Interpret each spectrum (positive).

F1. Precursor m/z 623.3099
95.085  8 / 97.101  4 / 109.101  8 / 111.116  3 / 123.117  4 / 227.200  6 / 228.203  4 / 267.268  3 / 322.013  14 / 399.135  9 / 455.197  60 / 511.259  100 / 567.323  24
Low-mass fragments fit 109.101 C8H13+, 95.085 C7H11+. RT = 2637 s

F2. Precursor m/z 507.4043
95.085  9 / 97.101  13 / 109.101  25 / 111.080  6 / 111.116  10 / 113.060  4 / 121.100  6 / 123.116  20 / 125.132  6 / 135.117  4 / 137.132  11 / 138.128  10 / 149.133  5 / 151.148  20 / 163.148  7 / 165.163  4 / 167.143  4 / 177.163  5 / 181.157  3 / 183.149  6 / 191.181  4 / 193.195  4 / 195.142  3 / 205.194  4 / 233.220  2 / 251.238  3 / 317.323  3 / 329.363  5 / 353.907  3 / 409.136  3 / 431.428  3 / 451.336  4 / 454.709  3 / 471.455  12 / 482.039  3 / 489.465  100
Low-mass fragments fit 163.148 C12H19+, 151.148 C11H19+, 138.128 C9H16N+, 137.132 C10H17+, 125.132 C9H17+, 123.116 C9H15+, 121.100 C9H13+, 111.116 C8H15+, 111.080 C7H11O+, 109.101 C8H13+, 97.101 C7H13+, 95.085 C7H11+. RT = 2645 s

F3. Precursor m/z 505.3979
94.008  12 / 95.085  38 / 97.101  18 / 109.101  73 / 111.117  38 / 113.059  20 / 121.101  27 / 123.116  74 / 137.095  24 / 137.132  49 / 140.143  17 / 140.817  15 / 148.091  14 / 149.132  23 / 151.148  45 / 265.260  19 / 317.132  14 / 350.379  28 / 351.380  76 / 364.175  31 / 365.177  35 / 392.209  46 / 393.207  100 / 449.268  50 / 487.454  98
Low-mass fragments fit 151.148 C11H19+, 149.132 C11H17+, 140.143 C9H18N+, 137.132 C10H17+, 137.095 C9H13O+, 123.116 C9H15+, 121.101 C9H13+, 111.117 C8H15+, 109.101 C8H13+, 97.101 C7H13+, 95.085 C7H11+. RT = 2557 s

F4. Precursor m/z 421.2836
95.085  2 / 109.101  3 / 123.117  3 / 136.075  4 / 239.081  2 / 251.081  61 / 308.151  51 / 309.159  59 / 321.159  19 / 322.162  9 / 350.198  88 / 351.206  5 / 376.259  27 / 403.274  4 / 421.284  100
Tentatively 1-(2-ethylhexylamino)-4-(pentylamino)anthracene-9,10-dione, CCCCCNc1ccc(NCC(CC)CCCC)c2c1C(=O)c1ccccc1C2=O or a related isomer (C27H36N2O2, [M+H]+). Class: Anthracenes. RT = 2532 s.
Peak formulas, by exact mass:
  421.284 = C27H37N2O2+ precursor
  403.274 = C27H35N2O+ loss of H2O
  351.206 = C22H27N2O2+ loss of C5H10
  350.198 = C22H26N2O2+•
  321.159 = C20H21N2O2+ loss of C7H16
  309.159 = C19H21N2O2+ loss of C8H16
  308.151 = C19H20N2O2+•
  251.081 = C15H11N2O2+ loss of C12H26
  136.075 = C8H10NO+
Candidates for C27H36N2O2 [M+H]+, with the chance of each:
  14% CCCCCCCCNc1ccc(NCCCCC)c2c1C(=O)c1ccccc1C2=O (in silico)
  6% 1-(2-ethylhexylamino)-4-(pentylamino)anthracene-9,10-dione, CCCCCNc1ccc(NCC(CC)CCCC)c2c1C(=O)c1ccccc1C2=O
  4% CCCCC(CC)CNc1ccc(NCCC(C)C)c2c1C(=O)c1ccccc1C2=O
  76% something else

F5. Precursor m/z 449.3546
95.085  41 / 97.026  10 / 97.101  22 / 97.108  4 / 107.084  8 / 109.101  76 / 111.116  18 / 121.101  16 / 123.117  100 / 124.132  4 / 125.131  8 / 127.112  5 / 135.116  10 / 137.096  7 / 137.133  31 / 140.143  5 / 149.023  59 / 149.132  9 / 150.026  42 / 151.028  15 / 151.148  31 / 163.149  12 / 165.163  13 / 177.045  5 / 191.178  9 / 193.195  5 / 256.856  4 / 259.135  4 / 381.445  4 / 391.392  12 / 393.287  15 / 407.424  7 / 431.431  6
Low-mass fragments fit 165.163 C12H21+, 151.148 C11H19+, 149.132 C11H17+, 137.133 C10H17+, 137.096 C9H13O+, 135.116 C10H15+, 127.112 C8H15O+, 123.117 C9H15+, 121.101 C9H13+, 111.116 C8H15+, 109.101 C8H13+, 97.101 C7H13+, 95.085 C7H11+. RT = 2617 s

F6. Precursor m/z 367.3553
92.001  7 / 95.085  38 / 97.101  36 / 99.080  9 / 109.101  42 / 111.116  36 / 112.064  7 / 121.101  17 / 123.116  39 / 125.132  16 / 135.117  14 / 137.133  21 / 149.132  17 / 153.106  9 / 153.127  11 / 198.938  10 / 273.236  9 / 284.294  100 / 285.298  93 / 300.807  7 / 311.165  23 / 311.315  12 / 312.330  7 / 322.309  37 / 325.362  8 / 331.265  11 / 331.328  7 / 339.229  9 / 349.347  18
Likely formula C24H46O2 ([M+H]+, ion C24H47O2+). RT = 2507 s.
Peak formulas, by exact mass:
  349.347 = C24H45O+ loss of H2O
  153.127 = C10H17O+
  149.132 = C11H17+
  137.133 = C10H17+
  135.117 = C10H15+
  125.132 = C9H17+
  123.116 = C9H15+
  121.101 = C9H13+
  111.116 = C8H15+
  109.101 = C8H13+
  99.080 = C6H11O+
  97.101 = C7H13+
  95.085 = C7H11+

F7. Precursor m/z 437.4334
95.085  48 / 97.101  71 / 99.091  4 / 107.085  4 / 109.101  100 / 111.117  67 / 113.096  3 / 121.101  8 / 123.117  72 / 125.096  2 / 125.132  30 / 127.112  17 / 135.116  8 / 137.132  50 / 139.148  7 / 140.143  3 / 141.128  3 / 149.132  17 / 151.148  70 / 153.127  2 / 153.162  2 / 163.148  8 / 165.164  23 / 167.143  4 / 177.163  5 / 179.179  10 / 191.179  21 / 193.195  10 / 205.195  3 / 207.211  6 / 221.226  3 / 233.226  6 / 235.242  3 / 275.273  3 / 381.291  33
Likely formula C29H56O2 ([M+H]+, ion C29H57O2+). RT = 2461 s.
Peak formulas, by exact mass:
  233.226 = C17H29+
  207.211 = C15H27+
  193.195 = C14H25+
  191.179 = C14H23+
  179.179 = C13H23+
  177.163 = C13H21+
  167.143 = C11H19O+
  165.164 = C12H21+
  163.148 = C12H19+
  151.148 = C11H19+
  149.132 = C11H17+
  139.148 = C10H19+
  137.132 = C10H17+
  135.116 = C10H15+
  127.112 = C8H15O+
  125.132 = C9H17+
  123.117 = C9H15+
  121.101 = C9H13+
  111.117 = C8H15+
  109.101 = C8H13+
  97.101 = C7H13+
  95.085 = C7H11+

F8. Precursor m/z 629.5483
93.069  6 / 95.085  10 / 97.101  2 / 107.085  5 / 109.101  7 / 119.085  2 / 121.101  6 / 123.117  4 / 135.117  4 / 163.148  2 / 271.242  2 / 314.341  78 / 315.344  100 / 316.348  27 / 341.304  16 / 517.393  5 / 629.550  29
Low-mass fragments fit 121.101 C9H13+, 109.101 C8H13+, 95.085 C7H11+, 93.069 C7H9+. RT = 2535 s

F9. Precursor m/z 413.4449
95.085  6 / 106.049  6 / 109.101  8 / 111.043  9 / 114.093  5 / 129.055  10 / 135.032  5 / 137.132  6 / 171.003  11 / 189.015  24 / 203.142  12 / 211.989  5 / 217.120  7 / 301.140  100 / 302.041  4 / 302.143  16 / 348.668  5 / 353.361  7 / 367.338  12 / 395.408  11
Low-mass fragments fit 137.132 C10H17+, 129.055 C6H9O3+, 109.101 C8H13+. RT = 2512 s

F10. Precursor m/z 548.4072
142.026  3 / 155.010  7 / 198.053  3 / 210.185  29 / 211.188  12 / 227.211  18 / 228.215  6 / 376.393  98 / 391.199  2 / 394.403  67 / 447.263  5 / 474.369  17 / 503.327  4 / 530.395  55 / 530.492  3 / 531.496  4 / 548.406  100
Formula candidates: C29H59NO6P+ 0.45; C28H58N3O5S+ 0.12. RT = 2517 s

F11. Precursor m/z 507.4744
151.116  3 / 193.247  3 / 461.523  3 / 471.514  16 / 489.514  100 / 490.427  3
Composition C33H63O3+; not identified further. A better scan would help confirm this. Some main peaks are unassigned, so the spectrum may be mixed. RT = 2455 s

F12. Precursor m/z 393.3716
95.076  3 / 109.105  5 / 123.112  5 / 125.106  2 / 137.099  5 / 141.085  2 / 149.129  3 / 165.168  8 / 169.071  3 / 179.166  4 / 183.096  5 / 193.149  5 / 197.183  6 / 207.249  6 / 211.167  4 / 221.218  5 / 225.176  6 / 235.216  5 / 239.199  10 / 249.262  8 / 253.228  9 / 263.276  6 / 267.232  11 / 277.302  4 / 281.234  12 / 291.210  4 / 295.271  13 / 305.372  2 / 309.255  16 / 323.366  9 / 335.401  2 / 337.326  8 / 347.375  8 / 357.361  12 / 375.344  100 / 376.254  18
Ion formula probably C26H49O2+. A better scan would help confirm this. Some main peaks are unassigned, so the spectrum may be mixed. RT = 2623 s

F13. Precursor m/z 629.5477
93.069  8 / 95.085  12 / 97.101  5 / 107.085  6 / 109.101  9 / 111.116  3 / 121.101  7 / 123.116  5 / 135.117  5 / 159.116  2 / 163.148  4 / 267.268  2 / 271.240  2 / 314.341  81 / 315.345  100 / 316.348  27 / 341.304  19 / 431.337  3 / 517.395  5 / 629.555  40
Low-mass fragments fit 135.117 C10H15+, 121.101 C9H13+, 109.101 C8H13+, 107.085 C8H11+, 95.085 C7H11+, 93.069 C7H9+. RT = 2453 s

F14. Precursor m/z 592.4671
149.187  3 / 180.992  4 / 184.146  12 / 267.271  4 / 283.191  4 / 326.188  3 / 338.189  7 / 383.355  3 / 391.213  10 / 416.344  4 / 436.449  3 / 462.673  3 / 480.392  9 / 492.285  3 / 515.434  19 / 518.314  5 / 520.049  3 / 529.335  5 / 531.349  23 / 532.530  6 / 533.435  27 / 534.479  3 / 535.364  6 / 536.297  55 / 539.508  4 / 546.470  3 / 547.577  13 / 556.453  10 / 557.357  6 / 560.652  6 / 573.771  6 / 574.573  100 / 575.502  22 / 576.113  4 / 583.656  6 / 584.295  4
Composition C32H67NO6P+; not identified further. A better scan would help confirm this. RT = 2486 s

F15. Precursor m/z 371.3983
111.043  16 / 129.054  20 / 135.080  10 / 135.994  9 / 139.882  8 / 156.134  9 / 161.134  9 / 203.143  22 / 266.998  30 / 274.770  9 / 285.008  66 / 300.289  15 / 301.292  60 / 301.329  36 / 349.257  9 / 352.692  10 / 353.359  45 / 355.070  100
Low-mass fragments fit 135.080 C9H11O+, 129.054 C6H9O3+. RT = 2523 s

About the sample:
Species: Homo sapiens
Acquired on: LTQ Orbitrap Velos
Study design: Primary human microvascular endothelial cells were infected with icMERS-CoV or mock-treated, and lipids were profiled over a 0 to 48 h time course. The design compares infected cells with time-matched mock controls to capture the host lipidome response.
Treatment: icMERS-CoV infection
Method: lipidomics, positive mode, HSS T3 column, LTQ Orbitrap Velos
Time: 0 h
Material: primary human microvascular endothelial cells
Extract: MPLEx chloroform phase (lipids)
Data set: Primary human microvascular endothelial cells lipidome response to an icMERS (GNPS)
